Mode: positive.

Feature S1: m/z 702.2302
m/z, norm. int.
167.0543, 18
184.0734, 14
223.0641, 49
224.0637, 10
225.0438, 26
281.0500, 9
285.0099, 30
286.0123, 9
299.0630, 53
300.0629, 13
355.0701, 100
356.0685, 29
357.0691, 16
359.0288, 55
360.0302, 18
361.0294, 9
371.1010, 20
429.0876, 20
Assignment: Likely siloxane background ion. Estimated probability 0.95. tR 14.4 min.

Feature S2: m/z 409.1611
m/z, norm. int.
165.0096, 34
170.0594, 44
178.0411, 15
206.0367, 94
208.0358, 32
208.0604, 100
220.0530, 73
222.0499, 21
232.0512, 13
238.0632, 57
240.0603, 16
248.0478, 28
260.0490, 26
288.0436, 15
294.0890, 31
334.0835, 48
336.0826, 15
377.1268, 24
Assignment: Likely metal adduct ion. Estimated probability 0.68. tR 3.7 min.

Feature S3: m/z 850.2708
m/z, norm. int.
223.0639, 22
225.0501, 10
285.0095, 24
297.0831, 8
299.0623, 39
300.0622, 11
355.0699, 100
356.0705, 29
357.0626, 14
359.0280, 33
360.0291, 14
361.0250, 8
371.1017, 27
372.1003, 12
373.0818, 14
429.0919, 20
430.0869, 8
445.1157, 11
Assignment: Likely siloxane background ion. Estimated probability 0.95. tR 16.2 min.

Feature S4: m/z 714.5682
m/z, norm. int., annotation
233.2254, 4, 
245.2270, 4, C18H29+
250.2548, 11, C17H32N+
251.2564, 3, 
262.2523, 100, C18H32N+
263.2557, 19, 
272.2580, 4, C16H34NO2+
280.2633, 12, C18H34NO+
504.4744, 3, 
516.4771, 12, C34H62NO2+
517.4813, 5, 
518.4905, 4, C34H64NO2+
534.4893, 8, C34H64NO3+
Assignment: Tentative composition C44H76NO6+. This ion alone may not settle the call. Estimated probability 0.57. tR 14.1 min.

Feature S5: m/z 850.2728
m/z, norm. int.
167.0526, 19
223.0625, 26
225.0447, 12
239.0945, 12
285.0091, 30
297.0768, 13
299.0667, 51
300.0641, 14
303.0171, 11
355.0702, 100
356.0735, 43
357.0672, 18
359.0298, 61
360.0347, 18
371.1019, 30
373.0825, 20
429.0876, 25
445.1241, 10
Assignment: Likely siloxane background ion. Estimated probability 0.95. tR 16.2 min.

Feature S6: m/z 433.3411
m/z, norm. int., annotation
123.1158, 3, 
135.1146, 4, 
137.0586, 3, 
145.1009, 4, C11H13+
147.1162, 7, 
159.1173, 6, C12H15+
161.1314, 51, 
162.1367, 4, 
177.0880, 3, 
199.1485, 5, C15H19+
213.1635, 4, 
255.2103, 41, 
256.2139, 9, 
273.2209, 100, 
274.2233, 19, 
357.2780, 7, 
415.3205, 13, 
416.3173, 4, 
Assignment: Tentative composition C29H46NaO+. This ion alone may not settle the call. Estimated probability 0.61. tR 8.0 min.

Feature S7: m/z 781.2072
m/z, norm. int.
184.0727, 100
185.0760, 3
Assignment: Likely siloxane background ion. This scan alone may not settle the call. Estimated probability 0.88. tR 15.4 min.

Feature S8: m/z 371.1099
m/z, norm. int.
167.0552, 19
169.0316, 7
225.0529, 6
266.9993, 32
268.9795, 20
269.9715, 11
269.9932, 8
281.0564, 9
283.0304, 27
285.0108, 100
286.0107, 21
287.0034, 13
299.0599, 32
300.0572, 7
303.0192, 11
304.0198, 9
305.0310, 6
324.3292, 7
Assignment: Likely siloxane background ion. Estimated probability 0.95. tR 11.7 min.

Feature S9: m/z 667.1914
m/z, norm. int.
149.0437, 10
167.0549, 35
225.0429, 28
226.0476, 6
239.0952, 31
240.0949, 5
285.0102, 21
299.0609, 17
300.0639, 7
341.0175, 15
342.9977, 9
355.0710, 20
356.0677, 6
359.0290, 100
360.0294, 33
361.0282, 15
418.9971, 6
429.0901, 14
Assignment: Likely siloxane background ion. Estimated probability 0.95. tR 14.4 min.

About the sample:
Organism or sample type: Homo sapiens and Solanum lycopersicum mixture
MS platform: maXis
Serum percent: 0
Material: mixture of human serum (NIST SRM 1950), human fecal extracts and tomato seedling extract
Extract: 70/30 methanol/water, SPE Oasis HLB
Study: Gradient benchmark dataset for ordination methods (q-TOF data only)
